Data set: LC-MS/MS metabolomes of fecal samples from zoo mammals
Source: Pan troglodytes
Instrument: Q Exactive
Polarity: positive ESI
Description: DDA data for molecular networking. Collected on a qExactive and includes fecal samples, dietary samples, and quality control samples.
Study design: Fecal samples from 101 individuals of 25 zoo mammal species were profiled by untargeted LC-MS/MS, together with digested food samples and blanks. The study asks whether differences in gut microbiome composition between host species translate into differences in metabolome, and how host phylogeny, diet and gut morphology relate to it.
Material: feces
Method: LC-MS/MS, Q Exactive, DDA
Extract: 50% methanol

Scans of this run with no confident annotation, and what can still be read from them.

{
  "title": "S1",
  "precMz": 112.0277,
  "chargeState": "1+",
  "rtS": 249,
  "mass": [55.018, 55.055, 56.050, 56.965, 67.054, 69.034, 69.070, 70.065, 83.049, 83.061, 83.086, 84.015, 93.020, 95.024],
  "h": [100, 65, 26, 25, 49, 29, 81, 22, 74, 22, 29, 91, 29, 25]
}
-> Low-mass fragments fit 95.024 C4H3N2O+, 55.018 C3H3O+.

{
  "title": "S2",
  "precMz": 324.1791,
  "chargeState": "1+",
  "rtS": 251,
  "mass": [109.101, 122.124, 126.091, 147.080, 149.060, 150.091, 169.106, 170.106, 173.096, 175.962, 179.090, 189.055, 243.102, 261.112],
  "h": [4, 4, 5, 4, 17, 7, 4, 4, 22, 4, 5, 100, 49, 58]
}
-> Likely formula C17H22O5 ([M+NH4]+, ion C17H26NO5+). Likely class: Coumarins and derivatives. (p = 0.75).
Peak formulas, by exact mass: 261.112 C15H17O4+ loss of C2H9NO; 243.102 C15H15O3+ loss of C2H11NO2; 173.096 C12H13O+; 150.091 C9H12NO+; 149.060 C9H9O2+; 147.080 C10H11O+
Structure candidates for C17H22O5 [M+NH4]+, most likely first: CCOC(C)(C)C(O)Cc1c(OC)ccc2ccc(=O)oc12 (0.39); 8-(2-ethoxy-3-hydroxy-3-methylbutyl)-7-methoxychromen-2-one, CCOC(Cc1c(OC)ccc2ccc(=O)oc12)C(C)(C)O (0.04); not listed (0.57)

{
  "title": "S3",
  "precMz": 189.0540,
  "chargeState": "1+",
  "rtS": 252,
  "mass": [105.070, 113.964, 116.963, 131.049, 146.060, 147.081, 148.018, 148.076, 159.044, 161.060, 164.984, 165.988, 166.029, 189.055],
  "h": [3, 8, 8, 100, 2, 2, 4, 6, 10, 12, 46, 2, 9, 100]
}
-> Likely formula C11H8O3 ([M+H]+, ion C11H9O3+). (p = 0.86).
Peak formulas, by exact mass: 189.055 precursor; 161.060 C10H9O2+ loss of CO; 159.044 C10H7O2+ loss of CH2O; 131.049 C9H7O+ loss of C2H2O2
Structure candidates for C11H8O3 [M+H]+, most likely first: [1,3]dioxolo[4,5-h][3]benzoxepine, C1=Cc2cc3c(cc2C=CO1)OCO3 (0.06); benzo[f][1,3]benzodioxol-4-ol, Oc1c2c(cc3ccccc13)OCO2 (0.04); not listed (0.90)

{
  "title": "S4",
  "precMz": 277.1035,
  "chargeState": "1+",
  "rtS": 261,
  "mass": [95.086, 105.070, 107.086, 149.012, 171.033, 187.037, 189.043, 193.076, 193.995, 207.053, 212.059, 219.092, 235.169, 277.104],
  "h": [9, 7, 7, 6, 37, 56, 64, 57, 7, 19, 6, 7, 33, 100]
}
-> Low-mass fragments fit 107.086 C8H11+, 105.070 C8H9+, 95.086 C7H11+.

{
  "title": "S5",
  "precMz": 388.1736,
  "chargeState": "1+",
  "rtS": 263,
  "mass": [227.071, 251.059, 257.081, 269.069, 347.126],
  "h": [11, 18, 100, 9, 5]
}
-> Best ion formula, uncertain: C21H26NO6+. (p = 0.84).
Peak formulas, by exact mass: 257.081 C15H13O4+; 227.071 C14H11O3+

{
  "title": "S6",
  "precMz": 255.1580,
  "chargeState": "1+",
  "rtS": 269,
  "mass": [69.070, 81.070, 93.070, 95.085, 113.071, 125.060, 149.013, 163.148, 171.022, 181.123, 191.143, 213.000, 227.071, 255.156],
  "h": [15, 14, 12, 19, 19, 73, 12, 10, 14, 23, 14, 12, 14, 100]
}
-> Ranked ion formulas (unconfirmed): C14H23O4+ (66% of fragment height). Top candidate: [M+H]+ of C14H22O4. Assuming C14H23O4+: peaks explained: 191.143 C13H19O+, 181.123 C11H17O2+, 163.148 C12H19+, 125.060 C7H9O2+, 95.085 C7H11+, 93.070 C7H9+, 81.070 C6H9+, 69.070 C5H9+. Precursor loses CH2O2 + H2O to 191.143.

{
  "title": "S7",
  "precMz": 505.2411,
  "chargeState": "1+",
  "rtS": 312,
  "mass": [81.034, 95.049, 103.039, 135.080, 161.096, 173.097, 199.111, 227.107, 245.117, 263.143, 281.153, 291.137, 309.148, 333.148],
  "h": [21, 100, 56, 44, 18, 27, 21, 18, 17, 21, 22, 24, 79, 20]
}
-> Likely formula C27H36O9 ([M+H]+, ion C27H37O9+). (p = 0.78).
Peak formulas, by exact mass: 309.148 C20H21O3+; 281.153 C19H21O2+; 263.143 C19H19O+; 245.117 C15H17O3+; 227.107 C15H15O2+; 199.111 C14H15O+; 173.097 C12H13O+; 161.096 C11H13O+; 135.080 C9H11O+; 103.039 C4H7O3+; 95.049 C6H7O+; 81.034 C5H5O+

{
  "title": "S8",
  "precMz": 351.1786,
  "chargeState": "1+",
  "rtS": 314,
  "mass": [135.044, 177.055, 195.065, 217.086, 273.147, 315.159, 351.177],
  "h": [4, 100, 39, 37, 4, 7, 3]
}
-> Best ion formula, uncertain: C19H27O6+. (p = 0.74).
Peak formulas, by exact mass: 351.177 precursor; 315.159 C19H23O4+ loss of 2 H2O; 217.086 C13H13O3+; 195.065 C10H11O4+; 177.055 C10H9O3+; 135.044 C8H7O2+

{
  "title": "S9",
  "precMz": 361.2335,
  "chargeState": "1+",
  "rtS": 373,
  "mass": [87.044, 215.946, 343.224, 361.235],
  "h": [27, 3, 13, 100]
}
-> Best ion formula, uncertain: C20H34NaO4+. (p = 0.88).
Peak formulas, by exact mass: 361.235 precursor; 343.224 C20H32NaO3+ loss of H2O; 87.044 C4H7O2+

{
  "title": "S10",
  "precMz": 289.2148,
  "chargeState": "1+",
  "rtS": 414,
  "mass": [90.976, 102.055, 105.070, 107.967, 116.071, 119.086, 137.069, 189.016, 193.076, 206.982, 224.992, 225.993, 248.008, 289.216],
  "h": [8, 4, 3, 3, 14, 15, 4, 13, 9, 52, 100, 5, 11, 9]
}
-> Composition C19H29O2+; not identified further. This scan alone may not settle the call. Much of the strong signal is not assigned to this ion.

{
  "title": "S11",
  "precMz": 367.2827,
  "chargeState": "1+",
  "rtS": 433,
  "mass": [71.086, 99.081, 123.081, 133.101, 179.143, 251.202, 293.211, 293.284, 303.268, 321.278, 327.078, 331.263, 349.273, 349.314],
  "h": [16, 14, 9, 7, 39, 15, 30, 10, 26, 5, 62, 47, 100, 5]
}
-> Likely formula C22H38O4 ([M+H]+, ion C22H39O4+). (p = 0.90).
Peak formulas, by exact mass: 349.273 C22H37O3+ loss of H2O; 331.263 C22H35O2+ loss of 2 H2O; 321.278 C21H37O2+ loss of CH2O2; 303.268 C21H35O+ loss of CH2O2 + H2O; 293.284 C20H37O+ loss of C2H2O3; 293.211 C18H29O3+ loss of C4H10O; 179.143 C12H19O+; 133.101 C10H13+; 123.081 C8H11O+; 99.081 C6H11O+; 71.086 C5H11+

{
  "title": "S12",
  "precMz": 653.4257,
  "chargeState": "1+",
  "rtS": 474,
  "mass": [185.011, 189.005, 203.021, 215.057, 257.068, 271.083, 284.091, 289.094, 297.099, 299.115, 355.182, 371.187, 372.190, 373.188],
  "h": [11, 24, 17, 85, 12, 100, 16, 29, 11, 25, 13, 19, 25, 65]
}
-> Ranked ion formulas (unconfirmed): C35H62N2O7P+ (92% of fragment height).

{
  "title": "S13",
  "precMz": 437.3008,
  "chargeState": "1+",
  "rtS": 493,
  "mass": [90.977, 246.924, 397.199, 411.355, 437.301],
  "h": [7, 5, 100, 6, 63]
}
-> Composition C27H42NaO3+; not identified further. Another ion of the same compound would help confirm this. Much of the strong signal is not assigned to this ion.

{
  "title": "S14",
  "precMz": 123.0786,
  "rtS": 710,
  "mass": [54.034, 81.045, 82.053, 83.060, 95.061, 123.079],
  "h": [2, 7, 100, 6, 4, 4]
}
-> Low-mass fragments fit 83.060 C4H7N2+, 81.045 C4H5N2+.

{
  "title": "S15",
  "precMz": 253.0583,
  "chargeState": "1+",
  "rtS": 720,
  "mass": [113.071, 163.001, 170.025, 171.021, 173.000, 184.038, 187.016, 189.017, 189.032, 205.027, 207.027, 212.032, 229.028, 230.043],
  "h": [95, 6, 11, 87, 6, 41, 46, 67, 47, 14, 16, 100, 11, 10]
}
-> Low-mass fragments fit 113.071 C5H9N2O+.
